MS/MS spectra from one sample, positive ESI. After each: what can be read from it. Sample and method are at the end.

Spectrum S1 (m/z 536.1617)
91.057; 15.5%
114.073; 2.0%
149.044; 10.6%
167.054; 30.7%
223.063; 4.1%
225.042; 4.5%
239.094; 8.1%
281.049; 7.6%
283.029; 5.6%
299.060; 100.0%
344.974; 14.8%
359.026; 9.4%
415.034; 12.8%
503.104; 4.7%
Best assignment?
Likely siloxane background ion. (p = 0.95). Eluted at 718 s.

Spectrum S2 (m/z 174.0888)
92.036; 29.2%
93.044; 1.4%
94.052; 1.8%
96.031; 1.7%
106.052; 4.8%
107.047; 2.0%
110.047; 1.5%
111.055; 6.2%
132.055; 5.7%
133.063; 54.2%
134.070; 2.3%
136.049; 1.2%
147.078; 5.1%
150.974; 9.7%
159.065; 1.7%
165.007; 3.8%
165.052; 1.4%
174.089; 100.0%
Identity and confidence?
By mass alone: 132.055 C7H6N3+. Eluted at 724 s.

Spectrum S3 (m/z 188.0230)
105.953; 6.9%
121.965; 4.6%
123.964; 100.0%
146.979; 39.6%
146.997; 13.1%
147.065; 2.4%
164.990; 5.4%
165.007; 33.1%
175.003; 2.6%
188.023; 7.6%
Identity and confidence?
Likely iron adduct ion: FeC5H12N2O2+. (p = 0.81). Eluted at 724 s.

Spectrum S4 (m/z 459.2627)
89.059; 3.7%
133.085; 2.9%
263.045; 2.1%
291.076; 55.6% (C15H16O4P+ loss of C12H24)
347.139; 51.4% (C19H24O4P+ loss of C8H16)
403.201; 100.0% (C23H32O4P+ loss of C4H8)
459.266; 14.7% (precursor)
Annotation?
Tentative composition C27H40O4P+. (p = 0.54). Eluted at 724 s.

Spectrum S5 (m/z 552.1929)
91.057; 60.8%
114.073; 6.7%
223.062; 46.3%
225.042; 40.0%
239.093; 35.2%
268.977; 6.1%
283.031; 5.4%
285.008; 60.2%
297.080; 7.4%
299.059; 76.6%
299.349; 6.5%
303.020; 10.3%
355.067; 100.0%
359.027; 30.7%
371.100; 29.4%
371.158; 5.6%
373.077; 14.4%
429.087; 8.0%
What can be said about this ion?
Likely siloxane background ion. (p = 0.95). Eluted at 729 s.

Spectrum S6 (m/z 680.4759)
327.076; 11.8% (C18H16O4P+)
383.138; 28.4% (C22H24O4P+)
439.201; 53.9% (C26H32O4P+)
495.263; 100.0% (C30H40O4P+ loss of C12H27N)
551.325; 48.1% (C34H48O4P+ loss of C8H19N)
607.387; 47.0% (C38H56O4P+ loss of C4H11N)
663.450; 30.7% (C42H64O4P+ loss of NH3)
Best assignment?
[M+NH4]+ of C42H63O4P, probably Tris(2,4-di-tert-butylphenyl)phosphate, CC(C)(C)c1ccc(OP(=O)(Oc2ccc(C(C)(C)C)cc2C(C)(C)C)Oc2ccc(C(C)(C)C)cc2C(C)(C)C)c(C(C)(C)C)c1. Class: Organic phosphoric acids and derivatives. (p = 0.84). Eluted at 730 s.
Candidates for C42H63O4P [M+NH4]+, with the chance of each: 0.84 Tris(2,4-di-tert-butylphenyl)phosphate, CC(C)(C)c1ccc(OP(=O)(Oc2ccc(C(C)(C)C)cc2C(C)(C)C)Oc2ccc(C(C)(C)C)cc2C(C)(C)C)c(C(C)(C)C)c1; 0.16 other

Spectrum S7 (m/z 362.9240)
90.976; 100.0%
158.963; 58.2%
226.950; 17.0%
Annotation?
Likely salt cluster ion: C5H5O10Na6+. (p = 0.94). Eluted at 730 s.

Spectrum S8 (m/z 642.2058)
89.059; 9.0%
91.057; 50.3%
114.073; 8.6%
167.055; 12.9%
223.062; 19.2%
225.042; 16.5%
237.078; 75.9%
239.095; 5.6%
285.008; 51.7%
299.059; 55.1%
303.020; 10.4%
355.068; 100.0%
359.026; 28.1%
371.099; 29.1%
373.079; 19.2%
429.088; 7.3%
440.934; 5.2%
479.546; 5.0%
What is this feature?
Likely siloxane background ion. (p = 0.95). Eluted at 732 s.

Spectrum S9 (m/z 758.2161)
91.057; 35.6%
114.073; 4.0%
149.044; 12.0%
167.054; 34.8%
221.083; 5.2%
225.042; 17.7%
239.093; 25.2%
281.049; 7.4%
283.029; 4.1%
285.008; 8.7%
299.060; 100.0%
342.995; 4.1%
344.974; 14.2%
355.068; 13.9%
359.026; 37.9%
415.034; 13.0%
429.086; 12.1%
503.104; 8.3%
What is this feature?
Likely siloxane background ion. (p = 0.95). Eluted at 733 s.

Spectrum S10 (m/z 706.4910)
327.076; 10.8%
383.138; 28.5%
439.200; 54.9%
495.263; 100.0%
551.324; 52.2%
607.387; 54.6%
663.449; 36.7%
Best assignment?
Candidate ion formulas, none certain: C44H69NO4P+ 0.16. Eluted at 735 s.

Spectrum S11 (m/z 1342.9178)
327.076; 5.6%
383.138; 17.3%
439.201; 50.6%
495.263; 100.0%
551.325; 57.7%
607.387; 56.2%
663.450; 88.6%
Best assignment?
Composition C84H130NO8P2+; not identified further. Another ion of the same compound would help confirm this. Much of the strong signal is not assigned to this ion. Eluted at 739 s.

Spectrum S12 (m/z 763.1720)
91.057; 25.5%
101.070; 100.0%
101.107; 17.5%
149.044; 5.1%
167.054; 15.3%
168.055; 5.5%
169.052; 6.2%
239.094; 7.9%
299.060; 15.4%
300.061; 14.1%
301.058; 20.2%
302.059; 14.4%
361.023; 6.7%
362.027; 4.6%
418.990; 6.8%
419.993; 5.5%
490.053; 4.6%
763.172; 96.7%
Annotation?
By mass alone: 101.107 C5H13N2+, 101.070 C4H9N2O+. Eluted at 739 s.

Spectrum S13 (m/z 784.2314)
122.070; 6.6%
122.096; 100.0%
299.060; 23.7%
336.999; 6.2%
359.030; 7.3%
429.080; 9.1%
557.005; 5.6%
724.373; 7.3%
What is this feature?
By mass alone: 122.096 C8H12N+, 122.070 C6H8N3+. Eluted at 740 s.

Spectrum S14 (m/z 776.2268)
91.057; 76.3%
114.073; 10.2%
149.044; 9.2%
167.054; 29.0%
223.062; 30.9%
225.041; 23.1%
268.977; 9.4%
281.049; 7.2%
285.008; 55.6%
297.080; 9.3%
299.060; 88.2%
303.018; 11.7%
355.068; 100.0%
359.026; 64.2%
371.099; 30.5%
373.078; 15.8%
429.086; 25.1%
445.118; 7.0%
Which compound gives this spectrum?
Likely siloxane background ion. (p = 0.95). Eluted at 746 s.

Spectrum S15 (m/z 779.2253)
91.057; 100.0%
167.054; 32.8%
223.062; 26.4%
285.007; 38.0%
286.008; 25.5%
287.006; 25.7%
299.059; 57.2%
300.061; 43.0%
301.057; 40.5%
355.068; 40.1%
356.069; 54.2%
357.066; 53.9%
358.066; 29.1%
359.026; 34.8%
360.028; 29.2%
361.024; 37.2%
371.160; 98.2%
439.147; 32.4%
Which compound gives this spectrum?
No confident match or formula. Eluted at 746 s.

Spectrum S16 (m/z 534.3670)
85.101; 10.8% (C6H13+)
265.061; 80.0% (C13H14O4P+)
391.201; 50.2% (C22H32O4P+ loss of C9H21N)
517.341; 100.0% (C31H50O4P+ loss of NH3)
What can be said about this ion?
Tentative composition C31H53NO4P+. (p = 0.68). Eluted at 748 s.

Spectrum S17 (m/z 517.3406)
85.101; 17.0% (C6H13+)
265.061; 100.0% (C13H14O4P+)
391.201; 57.3% (C22H32O4P+ loss of C9H18)
517.340; 63.3% (precursor)
Best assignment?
Tentative composition C31H50O4P+. Class: Organic phosphoric acids and derivatives. (p = 0.88). Eluted at 750 s.

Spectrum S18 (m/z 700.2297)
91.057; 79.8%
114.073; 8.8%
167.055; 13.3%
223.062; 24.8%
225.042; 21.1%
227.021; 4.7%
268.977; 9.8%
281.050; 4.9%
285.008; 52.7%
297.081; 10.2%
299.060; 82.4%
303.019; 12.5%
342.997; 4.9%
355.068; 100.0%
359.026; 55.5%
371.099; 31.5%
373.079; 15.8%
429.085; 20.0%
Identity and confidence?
Likely siloxane background ion. (p = 0.95). Eluted at 751 s.

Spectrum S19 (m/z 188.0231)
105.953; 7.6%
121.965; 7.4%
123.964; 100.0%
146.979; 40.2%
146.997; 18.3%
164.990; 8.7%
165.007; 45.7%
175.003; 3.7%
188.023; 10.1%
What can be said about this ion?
Likely iron adduct ion: FeC5H12N2O2+. (p = 0.81). Eluted at 752 s.

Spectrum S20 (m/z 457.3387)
81.070; 6.4% (C6H9+)
83.085; 5.1% (C6H11+)
89.059; 10.5%
91.931; 4.9%
95.085; 7.9% (C7H11+)
97.064; 5.1% (C6H9O+)
111.140; 5.3%
120.965; 83.9%
133.100; 6.7% (C10H13+)
171.013; 25.7%
172.013; 10.6%
197.064; 7.6%
233.090; 70.1% (C8H19NaO4P+)
345.214; 79.1% (C16H35NaO4P+ loss of C8H16)
379.800; 6.5%
386.238; 6.8%
434.353; 11.2%
457.340; 100.0% (precursor)
Annotation?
[M+Na]+ of C24H51O4P, probably Tris(2-ethylhexyl)phosphate, CCCCC(CC)COP(=O)(OCC(CC)CCCC)OCC(CC)CCCC. Class: Organic phosphoric acids and derivatives. (p = 0.81). Eluted at 754 s.
Candidates for C24H51O4P [M+Na]+, with the chance of each: 0.81 Tris(2-ethylhexyl)phosphate, CCCCC(CC)COP(=O)(OCC(CC)CCCC)OCC(CC)CCCC; 0.05 trioctyl phosphate, CCCCCCCCOP(=O)(OCCCCCCCC)OCCCCCCCC; 0.14 other

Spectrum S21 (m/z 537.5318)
129.987; 2.2%
265.963; 2.3%
281.293; 30.2% (C18H37N2+)
282.277; 100.0% (C18H36NO+)
299.304; 22.7% (C18H39N2O+)
537.530; 8.5% (precursor)
What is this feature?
[M+H]+ of C34H68N2O2; probably N-[2-(hexadecanoylamino)ethyl]hexadecanamide, CCCCCCCCCCCCCCCC(=O)NCCNC(=O)CCCCCCCCCCCCCCC or a near isomer. Class: Fatty Acyls. (p = 0.73). Eluted at 755 s.
Candidates for C34H68N2O2 [M+H]+, with the chance of each: 0.73 N-[2-(hexadecanoylamino)ethyl]hexadecanamide, CCCCCCCCCCCCCCCC(=O)NCCNC(=O)CCCCCCCCCCCCCCC; 0.04 2-hexyl-N-[2-(2-hexyldecanoylamino)ethyl]decanamide, CCCCCCCCC(CCCCCC)C(=O)NCCNC(=O)C(CCCCCC)CCCCCCCC; 0.23 other

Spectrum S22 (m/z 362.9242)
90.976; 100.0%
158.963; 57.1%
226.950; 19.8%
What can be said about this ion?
Likely inorganic or metal-containing ion. (p = 0.80). Eluted at 758 s.

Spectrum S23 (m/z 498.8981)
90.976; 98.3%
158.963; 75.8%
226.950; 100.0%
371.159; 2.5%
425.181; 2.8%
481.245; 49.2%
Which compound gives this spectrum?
Likely salt cluster ion: C7H3O10F6Na6+. (p = 0.96). Eluted at 761 s.

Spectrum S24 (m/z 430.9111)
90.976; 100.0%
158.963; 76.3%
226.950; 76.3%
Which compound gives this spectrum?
Likely salt cluster ion: C6H6O12Na7+. (p = 0.84). Eluted at 762 s.

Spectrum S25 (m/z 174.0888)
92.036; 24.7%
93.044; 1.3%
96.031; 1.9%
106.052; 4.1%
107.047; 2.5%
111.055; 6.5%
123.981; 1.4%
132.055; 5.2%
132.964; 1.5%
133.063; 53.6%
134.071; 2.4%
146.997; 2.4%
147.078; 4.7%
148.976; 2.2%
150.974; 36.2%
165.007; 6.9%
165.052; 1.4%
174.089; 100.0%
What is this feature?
By mass alone: 132.055 C7H6N3+. Eluted at 767 s.

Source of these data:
Source given for the study: environmental samples
MS platform: Q Exactive
Preparation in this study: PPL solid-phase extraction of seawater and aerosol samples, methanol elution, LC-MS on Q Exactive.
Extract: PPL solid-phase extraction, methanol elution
Time: bloom 3
Title: IIN - MART2018 Sea Spray Aerosol
